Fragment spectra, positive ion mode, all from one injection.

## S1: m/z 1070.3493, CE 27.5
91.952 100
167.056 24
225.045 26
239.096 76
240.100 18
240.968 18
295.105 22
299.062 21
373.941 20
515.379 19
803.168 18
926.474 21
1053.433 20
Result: Likely siloxane background ion. RT 18.3 min.

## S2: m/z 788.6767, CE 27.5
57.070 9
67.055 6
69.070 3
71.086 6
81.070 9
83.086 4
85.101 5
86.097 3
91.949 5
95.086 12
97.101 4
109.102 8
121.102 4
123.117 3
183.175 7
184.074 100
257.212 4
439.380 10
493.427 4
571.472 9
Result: Low-mass fragments fit 109.102 C8H13+, 95.086 C7H11+, 81.070 C6H9+, 71.086 C5H11+, 67.055 C5H7+, 57.070 C4H9+. Formula: undetermined. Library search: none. RT 18.3 min.

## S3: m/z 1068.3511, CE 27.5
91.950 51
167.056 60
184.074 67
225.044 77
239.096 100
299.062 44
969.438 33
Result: Likely siloxane background ion. RT 18.3 min.

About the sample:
Species: Mus musculus
Acquired on: Thermo Q Exactive Orbitrap
Material: blood plasma
Medium: linoleic acid-enriched diet
Treatment: vehicle
Sample: diet: LA; sample source: Plasma; chromatography: Reversed phase; Thermo Acclaim C30 (150 x 2.1mm,3um)
Project: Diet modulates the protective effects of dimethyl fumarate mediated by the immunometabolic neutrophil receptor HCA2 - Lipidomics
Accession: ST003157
